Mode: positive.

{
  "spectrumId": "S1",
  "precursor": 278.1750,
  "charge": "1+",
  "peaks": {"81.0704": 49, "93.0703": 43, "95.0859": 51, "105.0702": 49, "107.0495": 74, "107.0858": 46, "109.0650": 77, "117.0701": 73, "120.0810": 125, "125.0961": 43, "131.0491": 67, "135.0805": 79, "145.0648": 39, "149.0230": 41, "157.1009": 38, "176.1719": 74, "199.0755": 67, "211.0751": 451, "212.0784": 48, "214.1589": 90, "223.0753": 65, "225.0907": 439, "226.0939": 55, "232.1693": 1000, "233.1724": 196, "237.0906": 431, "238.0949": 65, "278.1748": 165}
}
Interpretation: C16H24NO3+; most likely C16H23NO3 as [M+H]+. No structure assigned. Much of the strong signal is not assigned to this ion. Observed at 185 s.

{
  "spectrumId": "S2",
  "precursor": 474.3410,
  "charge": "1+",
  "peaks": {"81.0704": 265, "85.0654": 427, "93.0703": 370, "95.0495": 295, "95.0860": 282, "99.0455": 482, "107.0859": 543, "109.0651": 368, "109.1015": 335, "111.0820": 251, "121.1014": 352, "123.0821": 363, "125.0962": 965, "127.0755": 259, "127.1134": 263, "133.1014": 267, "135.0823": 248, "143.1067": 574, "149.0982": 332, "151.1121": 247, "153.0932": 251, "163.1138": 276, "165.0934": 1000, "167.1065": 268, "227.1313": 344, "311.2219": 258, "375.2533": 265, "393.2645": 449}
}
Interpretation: By mass alone: 151.1121 C10H15O+, 143.1067 C8H15O2+, 133.1014 C10H13+, 127.0755 C7H11O2+, 125.0962 C8H13O+, 121.1014 C9H13+, 109.1015 C8H13+, 109.0651 C7H9O+, 107.0859 C8H11+, 95.0860 C7H11+, 95.0495 C6H7O+, 93.0703 C7H9+, 85.0654 C5H9O+, 81.0704 C6H9+. Formula: undetermined. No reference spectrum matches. Observed at 221 s.

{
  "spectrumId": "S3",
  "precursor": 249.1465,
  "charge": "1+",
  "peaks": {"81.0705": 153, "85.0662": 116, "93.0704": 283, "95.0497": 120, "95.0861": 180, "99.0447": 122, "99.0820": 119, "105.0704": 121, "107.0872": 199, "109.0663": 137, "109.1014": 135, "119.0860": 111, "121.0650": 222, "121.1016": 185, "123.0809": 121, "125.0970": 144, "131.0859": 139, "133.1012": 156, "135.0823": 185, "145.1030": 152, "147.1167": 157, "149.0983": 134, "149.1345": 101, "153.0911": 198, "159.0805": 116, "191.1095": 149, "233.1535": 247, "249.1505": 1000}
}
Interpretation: By mass alone: 147.1167 C11H15+, 123.0809 C8H11O+, 121.1016 C9H13+, 109.1014 C8H13+, 99.0447 C5H7O2+, 95.0861 C7H11+, 95.0497 C6H7O+, 93.0704 C7H9+, 81.0705 C6H9+. Formula: undetermined. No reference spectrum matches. Observed at 252 s.

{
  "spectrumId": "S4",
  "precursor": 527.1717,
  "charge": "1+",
  "peaks": {"86.0979": 16, "137.0597": [80, "C8H9O2+"], "140.0703": 16, "151.0388": [63, "C8H7O3+"], "151.0753": [46, "C9H11O2+"], "163.0752": [130, "C10H11O2+"], "164.0789": 25, "167.0698": [22, "C9H11O3+"], "175.0753": [25, "C11H11O2+"], "181.0493": [23, "C9H9O4+"], "189.0911": [47, "C12H13O2+"], "207.1017": [23, "C12H15O3+"], "225.0792": 15, "229.0689": [20, "C8H14NaO6+"], "233.0782": [52, "C11H14NaO4+"], "267.1565": [78, "C13H24NaO4+"], "268.1650": 16, "271.0956": [23, "C16H15O4+"], "273.1163": 16, "283.1518": [84, "C13H24NaO5+"], "299.1275": 34, "317.0498": [16, "C12H13O10+"], "317.0896": 328, "317.1432": [89, "C11H25O10+"], "318.0868": 48, "318.1414": 35, "395.1301": [21, "C17H24NaO9+"], "527.1729": [1000, "precursor"]}
}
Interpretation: C22H32NaO13+; most likely C22H32O13 as [M+Na]+. No structure assigned. Observed at 136 s.
Possible structures for C22H32O13 [M+Na]+ (probability): COc1cc(C=CCO)cc(OC)c1OC1OC(COC2OCC(O)(CO)C2O)C(O)C(O)C1O, p=17% | none of these, p=83%

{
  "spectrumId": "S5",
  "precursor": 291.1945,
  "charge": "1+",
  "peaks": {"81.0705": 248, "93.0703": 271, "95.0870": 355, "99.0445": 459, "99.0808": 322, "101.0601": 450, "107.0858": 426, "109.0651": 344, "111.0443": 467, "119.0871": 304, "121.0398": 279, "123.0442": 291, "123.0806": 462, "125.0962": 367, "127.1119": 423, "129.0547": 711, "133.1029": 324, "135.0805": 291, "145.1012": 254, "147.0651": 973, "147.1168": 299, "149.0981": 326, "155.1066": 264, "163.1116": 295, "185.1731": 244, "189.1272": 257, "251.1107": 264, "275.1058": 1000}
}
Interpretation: By mass alone: 163.1116 C11H15O+, 155.1066 C9H15O2+, 147.1168 C11H15+, 145.1012 C11H13+, 135.0805 C9H11O+, 129.0547 C6H9O3+, 127.1119 C8H15O+, 125.0962 C8H13O+, 123.0806 C8H11O+, 123.0442 C7H7O2+, 111.0443 C6H7O2+, 109.0651 C7H9O+, 107.0858 C8H11+, 101.0601 C5H9O2+, 99.0808 C6H11O+, 99.0445 C5H7O2+, 93.0703 C7H9+, 81.0705 C6H9+. Formula: undetermined. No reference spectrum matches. Observed at 173 s.

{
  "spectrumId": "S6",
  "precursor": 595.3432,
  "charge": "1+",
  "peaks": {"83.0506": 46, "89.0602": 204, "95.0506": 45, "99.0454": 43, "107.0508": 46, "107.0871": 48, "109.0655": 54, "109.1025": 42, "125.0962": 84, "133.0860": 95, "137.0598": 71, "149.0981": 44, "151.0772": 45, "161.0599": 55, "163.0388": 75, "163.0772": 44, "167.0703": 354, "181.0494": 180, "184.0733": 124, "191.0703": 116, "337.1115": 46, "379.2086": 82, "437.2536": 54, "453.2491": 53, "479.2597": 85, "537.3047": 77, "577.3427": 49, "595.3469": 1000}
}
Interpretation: By mass alone: 133.0860 C6H13O3+, 125.0962 C8H13O+, 109.0655 C7H9O+, 89.0602 C4H9O2+. Possible markers: 133.0860 (polyethylene glycol unit), 89.0602 (polyethylene glycol unit). Ranked ion formulas (unconfirmed): C30H52NaO10+ (score 0.09, explains 85%). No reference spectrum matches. Observed at 222 s.

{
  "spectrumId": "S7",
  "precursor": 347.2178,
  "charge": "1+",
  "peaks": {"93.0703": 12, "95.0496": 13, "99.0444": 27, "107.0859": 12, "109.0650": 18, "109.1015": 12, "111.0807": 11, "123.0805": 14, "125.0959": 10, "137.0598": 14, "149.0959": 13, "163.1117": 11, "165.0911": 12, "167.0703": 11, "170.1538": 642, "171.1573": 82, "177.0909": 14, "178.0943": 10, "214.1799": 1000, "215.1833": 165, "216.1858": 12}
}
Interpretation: By mass alone: 170.1538 C10H20NO+. Ranked ion formulas (unconfirmed): C16H31N2O6+ (score 0.17, explains 82%). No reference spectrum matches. Observed at 165 s.

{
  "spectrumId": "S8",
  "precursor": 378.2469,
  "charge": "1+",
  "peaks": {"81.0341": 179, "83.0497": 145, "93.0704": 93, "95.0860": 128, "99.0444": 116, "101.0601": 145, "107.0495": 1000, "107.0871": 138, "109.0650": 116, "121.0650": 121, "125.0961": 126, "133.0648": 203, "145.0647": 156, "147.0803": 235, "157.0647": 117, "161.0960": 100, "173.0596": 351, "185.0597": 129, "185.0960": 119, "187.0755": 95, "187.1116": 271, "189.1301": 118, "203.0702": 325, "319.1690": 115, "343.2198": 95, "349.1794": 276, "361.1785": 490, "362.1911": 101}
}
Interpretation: By mass alone: 125.0961 C8H13O+, 121.0650 C8H9O+, 109.0650 C7H9O+, 107.0495 C7H7O+, 101.0601 C5H9O2+, 99.0444 C5H7O2+, 95.0860 C7H11+, 93.0704 C7H9+, 83.0497 C5H7O+, 81.0341 C5H5O+. Formula: undetermined. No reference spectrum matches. Observed at 196 s.

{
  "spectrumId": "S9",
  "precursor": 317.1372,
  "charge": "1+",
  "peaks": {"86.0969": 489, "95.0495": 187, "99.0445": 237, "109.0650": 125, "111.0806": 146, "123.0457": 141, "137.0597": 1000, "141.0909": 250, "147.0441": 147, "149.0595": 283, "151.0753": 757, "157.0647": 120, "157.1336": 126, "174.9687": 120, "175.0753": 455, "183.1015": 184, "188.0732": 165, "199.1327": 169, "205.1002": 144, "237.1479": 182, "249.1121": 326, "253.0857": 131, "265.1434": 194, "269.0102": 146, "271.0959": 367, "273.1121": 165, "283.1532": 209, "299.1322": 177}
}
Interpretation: Losses from the precursor: C2H6O to 271.0959. By mass alone: 157.1336 C8H17N2O+, 141.0909 C8H13O2+, 111.0806 C7H11O+, 109.0650 C7H9O+, 99.0445 C5H7O2+, 95.0495 C6H7O+, 86.0969 C5H12N+. Possible markers: 86.0969 (leucine or isoleucine immonium). Formula: undetermined. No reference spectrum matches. Observed at 138 s.

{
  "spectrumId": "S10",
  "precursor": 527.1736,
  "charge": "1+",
  "peaks": {"89.0602": [55, "C4H9O2+"], "93.0714": 30, "95.0506": 44, "99.0446": 35, "107.0871": 27, "109.0650": 35, "123.0441": 32, "123.0822": 26, "125.0601": 40, "125.0962": 36, "133.0860": 32, "137.0599": [41, "C8H9O2+"], "140.0472": 38, "151.0409": 28, "153.0566": 53, "155.0709": [47, "C8H11O3+"], "165.0912": 38, "167.0728": 39, "171.0672": 26, "181.0275": 39, "181.0494": [1000, "C9H9O4+"], "182.0528": 122, "185.0835": 127, "199.0598": [61, "C9H11O5+"], "233.0787": 42, "317.1461": 76, "325.0919": [60, "C15H17O8+"], "343.1031": 38}
}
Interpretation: Tentatively COc1cc(C(=O)OCC2OC(Oc3cc(OC)c(OC)c(OC)c3)C(O)C(O)C2O)cc(OC)c1O or a related isomer (C24H30O13, [M+H]+). Observed at 180 s.
Possible structures for C24H30O13 [M+H]+ (probability): COc1cc(C(=O)OCC2OC(Oc3cc(OC)c(OC)c(OC)c3)C(O)C(O)C2O)cc(OC)c1O, p=12% | COc1cc(OC)c(OC2OC(COC(=O)c3cc(OC)c(O)c(OC)c3)C(O)C(O)C2O)c(OC)c1 (in silico), p=4% | none of these, p=84%

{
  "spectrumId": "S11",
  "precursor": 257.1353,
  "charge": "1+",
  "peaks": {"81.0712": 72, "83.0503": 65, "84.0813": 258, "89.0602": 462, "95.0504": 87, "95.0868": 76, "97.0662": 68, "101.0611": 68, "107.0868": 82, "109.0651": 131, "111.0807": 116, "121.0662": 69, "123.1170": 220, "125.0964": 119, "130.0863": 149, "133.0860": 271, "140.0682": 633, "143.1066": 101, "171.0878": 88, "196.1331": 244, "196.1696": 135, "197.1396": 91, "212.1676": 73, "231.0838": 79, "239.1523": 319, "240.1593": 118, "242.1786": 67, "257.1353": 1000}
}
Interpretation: By mass alone: 171.0878 C6H11N4O2+, 143.1066 C8H15O2+, 133.0860 C6H13O3+, 89.0602 C4H9O2+. Possible markers: 133.0860 (polyethylene glycol unit), 89.0602 (polyethylene glycol unit). Formula: undetermined. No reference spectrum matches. Observed at 58 s.

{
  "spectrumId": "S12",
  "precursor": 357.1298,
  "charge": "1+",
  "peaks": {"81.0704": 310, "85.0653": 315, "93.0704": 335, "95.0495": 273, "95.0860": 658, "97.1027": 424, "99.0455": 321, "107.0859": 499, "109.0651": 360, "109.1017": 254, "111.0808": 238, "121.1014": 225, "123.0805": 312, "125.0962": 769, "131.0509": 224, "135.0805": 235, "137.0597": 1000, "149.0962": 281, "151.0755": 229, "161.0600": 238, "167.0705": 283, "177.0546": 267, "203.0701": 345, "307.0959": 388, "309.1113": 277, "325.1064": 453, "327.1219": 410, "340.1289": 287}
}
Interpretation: By mass alone: 149.0962 C10H13O+, 135.0805 C9H11O+, 125.0962 C8H13O+, 123.0805 C8H11O+, 121.1014 C9H13+, 111.0808 C7H11O+, 109.1017 C8H13+, 109.0651 C7H9O+, 107.0859 C8H11+, 95.0860 C7H11+, 95.0495 C6H7O+, 93.0704 C7H9+, 85.0653 C5H9O+, 81.0704 C6H9+. Ranked ion formulas (unconfirmed): C15H26KO7+ (score 0.09, explains 80%). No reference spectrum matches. Observed at 220 s.

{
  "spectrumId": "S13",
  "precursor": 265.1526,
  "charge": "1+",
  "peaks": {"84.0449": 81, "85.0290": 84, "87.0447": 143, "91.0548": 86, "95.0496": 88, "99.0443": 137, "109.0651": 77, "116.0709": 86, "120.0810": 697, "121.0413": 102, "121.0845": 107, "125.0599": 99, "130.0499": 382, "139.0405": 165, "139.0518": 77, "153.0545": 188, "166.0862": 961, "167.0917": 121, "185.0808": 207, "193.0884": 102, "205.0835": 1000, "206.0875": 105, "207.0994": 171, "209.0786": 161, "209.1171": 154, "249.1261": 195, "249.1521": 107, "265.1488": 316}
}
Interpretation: By mass alone: 153.0545 C8H9O3+, 130.0499 C5H8NO3+, 125.0599 C7H9O2+, 116.0709 C5H10NO2+, 109.0651 C7H9O+, 99.0443 C5H7O2+, 95.0496 C6H7O+, 87.0447 C4H7O2+, 85.0290 C4H5O2+, 84.0449 C4H6NO+. Formula: undetermined. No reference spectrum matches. Observed at 104 s.

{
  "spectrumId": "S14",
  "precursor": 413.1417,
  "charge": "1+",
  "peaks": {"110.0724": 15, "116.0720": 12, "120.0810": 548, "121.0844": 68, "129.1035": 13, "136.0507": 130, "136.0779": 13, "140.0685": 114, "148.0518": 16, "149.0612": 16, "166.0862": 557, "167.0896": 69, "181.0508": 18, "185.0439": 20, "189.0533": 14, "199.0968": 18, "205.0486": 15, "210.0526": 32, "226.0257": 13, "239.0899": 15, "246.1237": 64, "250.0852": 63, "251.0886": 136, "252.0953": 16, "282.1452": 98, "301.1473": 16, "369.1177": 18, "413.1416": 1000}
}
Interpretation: Losses from the precursor: C6H10O5 to 251.0886. By mass alone: 120.0810 C8H10N+. Possible markers: 120.0810 (phenylalanine immonium). Formula: undetermined. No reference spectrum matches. Observed at 35 s.

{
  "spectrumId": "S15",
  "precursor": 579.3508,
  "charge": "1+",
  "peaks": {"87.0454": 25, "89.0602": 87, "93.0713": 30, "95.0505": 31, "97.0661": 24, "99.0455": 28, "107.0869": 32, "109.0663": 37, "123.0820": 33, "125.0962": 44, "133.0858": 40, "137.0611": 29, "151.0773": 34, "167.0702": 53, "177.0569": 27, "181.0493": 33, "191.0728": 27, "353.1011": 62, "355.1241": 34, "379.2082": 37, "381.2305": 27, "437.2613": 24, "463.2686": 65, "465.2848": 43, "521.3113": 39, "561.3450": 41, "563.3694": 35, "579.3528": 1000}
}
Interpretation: By mass alone: 133.0858 C6H13O3+, 125.0962 C8H13O+, 89.0602 C4H9O2+. Possible markers: 133.0858 (polyethylene glycol unit), 89.0602 (polyethylene glycol unit). Formula: undetermined. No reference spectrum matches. Observed at 221 s.

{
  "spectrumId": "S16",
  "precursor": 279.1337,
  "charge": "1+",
  "peaks": {"81.0712": 43, "84.0453": [40, "C4H6NO+"], "85.0297": 52, "91.0557": 57, "97.0660": 42, "114.0566": 42, "116.0708": [786, "C5H10NO2+"], "117.0756": 57, "119.0505": 42, "120.0823": 89, "121.0655": 32, "123.0455": 42, "136.0757": [1000, "C8H10NO+"], "137.0795": 76, "139.0523": 47, "147.0452": 39, "149.0252": 207, "167.0724": 64, "174.9712": 62, "176.0733": 67, "182.0824": 36, "215.0614": 49, "215.1420": 54, "221.0822": 107, "234.1163": 45, "262.1114": 45, "263.1033": [41, "C13H15N2O4+ loss of CH4"], "279.1357": [194, "precursor"]}
}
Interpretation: Best ion formula, uncertain: C14H19N2O4+. This spectrum alone may not be enough to confirm it. Observed at 46 s.

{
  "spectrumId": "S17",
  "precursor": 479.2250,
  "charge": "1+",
  "peaks": {"87.0455": 40, "89.0602": [100, "C4H9O2+"], "95.0497": [40, "C6H7O+"], "99.0444": [61, "C5H7O2+"], "107.0494": [1000, "C7H7O+"], "108.0527": 80, "109.0653": 37, "121.0664": 55, "125.0977": 37, "131.0508": 90, "133.0648": [212, "C9H9O+"], "133.0859": [63, "C6H13O3+"], "137.0597": [121, "C8H9O2+"], "145.0648": [53, "C10H9O+"], "147.0804": [97, "C10H11O+"], "149.0596": [99, "C9H9O2+"], "151.0392": [51, "C8H7O3+"], "157.0668": 53, "161.0958": [61, "C11H13O+"], "173.0596": [77, "C11H9O2+"], "173.0982": 36, "181.0495": 38, "187.1115": [239, "C13H15O+"], "211.1123": [42, "C15H15O+"], "281.1544": [63, "C19H21O2+"], "305.1539": 49, "317.0650": 34, "463.2405": 37}
}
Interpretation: Tentatively OCC1OC(OC(CCc2ccc(O)cc2)CC(O)CCc2ccc(O)cc2)C(O)C(O)C1O or a related isomer (C25H34O9, [M+H]+). Observed at 171 s.
Possible structures for C25H34O9 [M+H]+ (probability): OCC1OC(OC(CCc2ccc(O)cc2)CC(O)CCc2ccc(O)cc2)C(O)C(O)C1O, p=19% | none of these, p=81%

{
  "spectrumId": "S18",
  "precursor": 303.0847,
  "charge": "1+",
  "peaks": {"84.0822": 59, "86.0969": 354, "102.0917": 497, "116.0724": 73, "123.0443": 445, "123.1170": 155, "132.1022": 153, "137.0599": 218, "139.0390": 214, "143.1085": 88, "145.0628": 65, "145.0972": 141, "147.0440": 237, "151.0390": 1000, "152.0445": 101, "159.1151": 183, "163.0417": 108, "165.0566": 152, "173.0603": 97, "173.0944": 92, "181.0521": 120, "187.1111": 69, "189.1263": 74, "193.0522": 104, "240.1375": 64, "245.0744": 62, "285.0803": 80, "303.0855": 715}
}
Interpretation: By mass alone: 145.0972 C6H13N2O2+, 139.0390 C7H7O3+, 132.1022 C6H14NO2+, 123.0443 C7H7O2+, 102.0917 C5H12NO+, 86.0969 C5H12N+. Possible markers: 86.0969 (leucine or isoleucine immonium). Formula: undetermined. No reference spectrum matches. Observed at 56 s.

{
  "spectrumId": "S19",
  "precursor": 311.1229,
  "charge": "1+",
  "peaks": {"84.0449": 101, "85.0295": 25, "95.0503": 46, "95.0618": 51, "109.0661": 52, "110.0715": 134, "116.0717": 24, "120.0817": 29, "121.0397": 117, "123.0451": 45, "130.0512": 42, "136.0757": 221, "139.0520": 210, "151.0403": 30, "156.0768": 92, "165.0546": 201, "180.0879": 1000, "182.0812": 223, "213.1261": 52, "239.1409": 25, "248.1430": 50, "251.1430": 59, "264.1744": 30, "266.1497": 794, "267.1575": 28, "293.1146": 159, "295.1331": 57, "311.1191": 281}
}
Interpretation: C14H19N2O6+; most likely C14H18N2O6 as [M+H]+. No structure assigned. Observed at 44 s.

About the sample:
Organism: Homo sapiens
Mass spectrometer: Q Exactive
Preparation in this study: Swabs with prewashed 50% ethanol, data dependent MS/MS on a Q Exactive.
Material: skin or object surface swab
Extract: 50% ethanol swab
Study: MS Group 4 Person 4.1 through 4.4
